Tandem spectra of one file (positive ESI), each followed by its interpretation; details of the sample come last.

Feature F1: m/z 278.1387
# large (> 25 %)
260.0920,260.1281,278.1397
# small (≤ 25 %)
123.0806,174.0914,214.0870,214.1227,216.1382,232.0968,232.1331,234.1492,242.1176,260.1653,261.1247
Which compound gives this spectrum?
Neutral losses: H2O to 260.1281, CO2 to 234.1492, CH2O2 to 232.1331, CH2O2 + H2O to 214.1227. Ion C15H20NO4+, likely [M+H]+ of C15H19NO4; structure open. RT = 3.2 min

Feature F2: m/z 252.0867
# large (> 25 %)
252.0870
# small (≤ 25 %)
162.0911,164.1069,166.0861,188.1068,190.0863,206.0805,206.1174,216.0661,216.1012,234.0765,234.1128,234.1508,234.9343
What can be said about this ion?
Neutral losses: H2O to 234.0765, 2 H2O to 216.0661, CH2O2 to 206.0805, C3H2O3 to 166.0861. Low-mass fragments fit 164.1069 C10H14NO+, 162.0911 C10H12NO+. No confident formula. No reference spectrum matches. RT = 3.3 min

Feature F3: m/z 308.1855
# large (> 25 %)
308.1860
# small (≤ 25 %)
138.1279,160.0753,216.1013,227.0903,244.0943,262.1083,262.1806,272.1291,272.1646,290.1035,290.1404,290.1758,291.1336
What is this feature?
Neutral losses: H2O to 290.1758, 2 H2O to 272.1646, CH2O2 to 262.1806. Ion formula C17H26NO4+; adduct and structure open. This scan alone may not settle the call. RT = 3.2 min

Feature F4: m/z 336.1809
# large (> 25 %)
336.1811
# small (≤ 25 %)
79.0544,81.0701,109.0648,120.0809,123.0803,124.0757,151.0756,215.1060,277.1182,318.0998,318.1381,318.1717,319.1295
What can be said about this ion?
Best ion formula, uncertain: C18H26NO5+. This scan alone may not settle the call. RT = 3.1 min

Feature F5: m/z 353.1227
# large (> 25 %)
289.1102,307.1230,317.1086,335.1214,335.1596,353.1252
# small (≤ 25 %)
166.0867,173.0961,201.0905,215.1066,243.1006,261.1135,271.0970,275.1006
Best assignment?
Best ion formula, uncertain: C17H21O8+. RT = 3.3 min

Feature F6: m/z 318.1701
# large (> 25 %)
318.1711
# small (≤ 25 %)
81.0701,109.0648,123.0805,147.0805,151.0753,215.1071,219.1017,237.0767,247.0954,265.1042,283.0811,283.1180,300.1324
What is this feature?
Best ion formula, uncertain: C18H24NO4+. Another ion of the same compound would help confirm this. RT = 3.1 min

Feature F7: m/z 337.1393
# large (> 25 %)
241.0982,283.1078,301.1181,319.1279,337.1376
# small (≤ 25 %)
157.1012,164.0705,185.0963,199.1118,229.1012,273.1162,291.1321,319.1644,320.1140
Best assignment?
Neutral losses: NH3 to 320.1140, H2O to 319.1279, 2 H2O to 301.1181, 3 H2O to 283.1078. Low-mass fragments fit 157.1012 C12H13+. No confident formula. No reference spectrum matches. RT = 3.2 min

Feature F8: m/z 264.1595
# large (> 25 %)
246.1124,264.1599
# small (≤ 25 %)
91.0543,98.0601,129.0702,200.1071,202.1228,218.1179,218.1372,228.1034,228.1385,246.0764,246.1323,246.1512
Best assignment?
Neutral losses: 2 H2O to 228.1385, C2H6O to 218.1179. Ion C15H22NO3+, likely [M+H]+ of C15H21NO3; structure open. RT = 3.2 min

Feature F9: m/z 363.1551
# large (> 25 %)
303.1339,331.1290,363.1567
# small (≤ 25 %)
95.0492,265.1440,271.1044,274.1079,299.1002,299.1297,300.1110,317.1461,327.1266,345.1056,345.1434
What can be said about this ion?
Neutral losses: CH4O to 331.1290, C2H4O2 to 303.1339. Ion C18H23N2O6+, likely [M+H]+ of C18H22N2O6; structure open. RT = 3.3 min

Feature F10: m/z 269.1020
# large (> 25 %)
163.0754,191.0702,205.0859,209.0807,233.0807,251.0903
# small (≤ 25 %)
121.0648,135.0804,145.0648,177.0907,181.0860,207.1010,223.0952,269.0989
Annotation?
Neutral losses: 2 H2O to 233.0807, C2H4O2 to 209.0807, CH2O2 + H2O to 205.0859. Ion C13H17O6+, likely [M+H]+ of C13H16O6; structure open. RT = 3.3 min

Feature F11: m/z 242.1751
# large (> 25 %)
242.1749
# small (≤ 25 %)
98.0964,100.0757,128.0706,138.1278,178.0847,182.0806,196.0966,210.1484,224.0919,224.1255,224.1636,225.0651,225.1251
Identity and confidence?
Neutral losses: H2O to 224.1636, CH4O to 210.1484. Ion C13H24NO3+, likely [M+H]+ of C13H23NO3; structure open. RT = 3.3 min

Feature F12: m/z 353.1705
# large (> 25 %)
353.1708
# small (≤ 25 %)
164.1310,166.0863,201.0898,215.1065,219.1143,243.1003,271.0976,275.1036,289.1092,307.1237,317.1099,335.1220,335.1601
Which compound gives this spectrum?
Neutral losses: H2O to 335.1601. Best ion formula, uncertain: C17H25N2O6+. This scan alone may not settle the call. RT = 3.3 min

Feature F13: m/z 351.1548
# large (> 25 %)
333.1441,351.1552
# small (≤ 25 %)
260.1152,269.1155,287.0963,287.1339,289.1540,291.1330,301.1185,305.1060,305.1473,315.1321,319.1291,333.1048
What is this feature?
Neutral losses: H2O to 333.1441, CH4O to 319.1291, C2H4O2 to 291.1330. Best ion formula, uncertain: C17H23N2O6+. RT = 3.2 min

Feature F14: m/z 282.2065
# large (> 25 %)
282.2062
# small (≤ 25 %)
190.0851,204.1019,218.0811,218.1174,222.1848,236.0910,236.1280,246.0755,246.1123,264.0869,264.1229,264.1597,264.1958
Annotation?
Neutral losses: H2O to 264.1958, C2H4O2 to 222.1848. Best ion formula, uncertain: C16H28NO3+. This spectrum alone may not be enough to confirm it. RT = 3.2 min

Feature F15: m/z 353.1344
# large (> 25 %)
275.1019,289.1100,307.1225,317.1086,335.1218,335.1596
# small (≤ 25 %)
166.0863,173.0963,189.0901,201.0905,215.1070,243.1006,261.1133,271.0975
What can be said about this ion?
Best ion formula, uncertain: C16H21N2O7+. This scan alone may not settle the call. RT = 3.3 min

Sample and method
Source given for the study: environmental samples
MS platform: Q Exactive
Study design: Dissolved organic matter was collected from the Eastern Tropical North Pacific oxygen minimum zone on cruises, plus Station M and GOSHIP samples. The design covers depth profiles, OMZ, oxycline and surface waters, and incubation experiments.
Sample: method: C18 reverse phase, Q Exactive, positive ESI; extract: solid phase extraction (PPL), methanol; material: dissolved organic matter from seawater (PPL extract)
Title: Lab ETNP 2017 and 2018
